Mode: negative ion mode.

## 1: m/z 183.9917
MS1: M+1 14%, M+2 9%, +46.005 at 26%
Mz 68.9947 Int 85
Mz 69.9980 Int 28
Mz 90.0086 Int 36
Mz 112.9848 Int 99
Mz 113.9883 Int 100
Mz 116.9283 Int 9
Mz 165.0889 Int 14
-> Composition C3HF6O2-; not identified further. What was isolated is the M+1 isotope of that ion. Elutes at 9.9 min. CE 30.

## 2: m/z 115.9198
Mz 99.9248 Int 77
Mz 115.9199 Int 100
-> Likely inorganic or metal-containing ion. Elutes at 9.9 min. CE 30.

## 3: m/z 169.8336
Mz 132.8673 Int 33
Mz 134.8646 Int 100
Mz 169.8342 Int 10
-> Likely inorganic or metal-containing ion. A better scan would help confirm this. Elutes at 9.9 min. CE 30.

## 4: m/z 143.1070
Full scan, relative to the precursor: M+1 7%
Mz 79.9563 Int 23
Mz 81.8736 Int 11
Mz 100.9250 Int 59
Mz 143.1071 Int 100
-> Likely inorganic or metal-containing ion. A better scan would help confirm this. Elutes at 9.9 min. CE 30.

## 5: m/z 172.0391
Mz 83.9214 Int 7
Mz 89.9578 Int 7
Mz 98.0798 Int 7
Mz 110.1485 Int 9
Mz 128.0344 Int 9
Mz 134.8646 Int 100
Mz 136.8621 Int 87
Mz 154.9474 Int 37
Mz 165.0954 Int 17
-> Likely inorganic or metal-containing ion. The spectrum may be mixed. Elutes at 9.9 min. CE 30.

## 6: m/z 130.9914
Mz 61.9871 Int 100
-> Likely inorganic or metal-containing ion. Elutes at 9.9 min. CE 30.

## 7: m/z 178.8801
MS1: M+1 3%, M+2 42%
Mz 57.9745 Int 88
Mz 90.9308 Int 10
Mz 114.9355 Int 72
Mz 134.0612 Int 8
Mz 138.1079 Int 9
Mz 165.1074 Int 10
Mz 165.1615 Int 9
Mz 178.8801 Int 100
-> Likely inorganic or metal-containing ion. A better scan would help confirm this. Elutes at 9.9 min. CE 30.

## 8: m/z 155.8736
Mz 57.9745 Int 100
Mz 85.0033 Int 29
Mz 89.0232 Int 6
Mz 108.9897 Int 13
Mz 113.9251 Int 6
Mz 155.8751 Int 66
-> Likely inorganic or metal-containing ion. A better scan would help confirm this. Elutes at 9.9 min. CE 30.

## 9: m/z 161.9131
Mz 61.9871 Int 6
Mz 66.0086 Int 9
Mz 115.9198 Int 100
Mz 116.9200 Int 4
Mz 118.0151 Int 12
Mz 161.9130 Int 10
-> Likely inorganic or metal-containing ion. Elutes at 9.9 min. CE 30.

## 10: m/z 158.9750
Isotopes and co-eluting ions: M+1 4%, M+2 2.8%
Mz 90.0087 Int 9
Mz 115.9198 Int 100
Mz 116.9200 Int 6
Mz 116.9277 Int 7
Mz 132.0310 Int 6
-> Likely inorganic or metal-containing ion. Elutes at 10.0 min. CE 30.

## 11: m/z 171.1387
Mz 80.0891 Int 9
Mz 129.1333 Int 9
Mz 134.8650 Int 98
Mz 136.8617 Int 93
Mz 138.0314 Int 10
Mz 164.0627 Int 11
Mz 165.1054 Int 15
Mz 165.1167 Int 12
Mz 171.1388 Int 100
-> Best ion formula, uncertain: C10H19O2-. A better scan would help confirm this. Much of the strong signal is not assigned to this ion. The spectrum may be mixed. Elutes at 10.0 min. CE 30.

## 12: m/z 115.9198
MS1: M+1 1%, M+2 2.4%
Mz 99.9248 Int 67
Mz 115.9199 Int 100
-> Likely inorganic or metal-containing ion. A better scan would help confirm this. Elutes at 10.0 min. CE 30.

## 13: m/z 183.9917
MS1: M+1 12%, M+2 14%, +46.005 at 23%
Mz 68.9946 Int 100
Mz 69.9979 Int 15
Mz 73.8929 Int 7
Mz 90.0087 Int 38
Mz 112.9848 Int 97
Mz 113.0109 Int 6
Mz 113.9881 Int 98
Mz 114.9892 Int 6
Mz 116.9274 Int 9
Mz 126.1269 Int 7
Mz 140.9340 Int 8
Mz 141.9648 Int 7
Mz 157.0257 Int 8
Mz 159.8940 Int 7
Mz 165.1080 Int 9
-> Composition C3HF6O2-; not identified further. What was isolated is the M+1 isotope of that ion. Elutes at 10.0 min. CE 30.

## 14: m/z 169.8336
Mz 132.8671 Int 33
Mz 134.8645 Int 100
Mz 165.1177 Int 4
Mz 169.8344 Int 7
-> Likely inorganic or metal-containing ion. Elutes at 10.0 min. CE 30.

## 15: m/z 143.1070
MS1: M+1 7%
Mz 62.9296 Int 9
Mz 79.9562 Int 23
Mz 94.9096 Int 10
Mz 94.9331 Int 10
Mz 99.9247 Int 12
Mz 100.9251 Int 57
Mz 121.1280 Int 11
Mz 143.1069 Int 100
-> Likely inorganic or metal-containing ion. A better scan would help confirm this. Elutes at 10.0 min. CE 30.

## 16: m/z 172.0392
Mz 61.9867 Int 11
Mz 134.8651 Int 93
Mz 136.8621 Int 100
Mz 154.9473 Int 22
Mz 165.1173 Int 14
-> Likely inorganic or metal-containing ion. The spectrum may be mixed. Elutes at 10.0 min. CE 30.

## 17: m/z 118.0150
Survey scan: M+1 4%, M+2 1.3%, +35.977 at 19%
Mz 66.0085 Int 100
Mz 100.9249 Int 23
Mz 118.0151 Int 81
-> Composition C3H4NO4-; not identified further. A better scan would help confirm this. Elutes at 10.1 min. CE 30.

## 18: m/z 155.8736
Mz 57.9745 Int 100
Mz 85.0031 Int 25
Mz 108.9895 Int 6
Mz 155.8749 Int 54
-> Likely inorganic or metal-containing ion. A better scan would help confirm this. Elutes at 10.1 min. CE 30.

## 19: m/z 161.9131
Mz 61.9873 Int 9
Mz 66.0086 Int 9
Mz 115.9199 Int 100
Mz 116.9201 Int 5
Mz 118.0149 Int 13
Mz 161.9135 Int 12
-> Likely inorganic or metal-containing ion. Elutes at 10.1 min. CE 30.

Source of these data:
Species: Homo sapiens
Instrument: Thermo Q Exactive Orbitrap
Strain: 5637 bladder cancer cell line
Time: 24 h
Method: negative mode, reversed phase
Material: cultured cells
Treatment: normoxia (control)
This injection: sample source: 5637 cells
Dataset: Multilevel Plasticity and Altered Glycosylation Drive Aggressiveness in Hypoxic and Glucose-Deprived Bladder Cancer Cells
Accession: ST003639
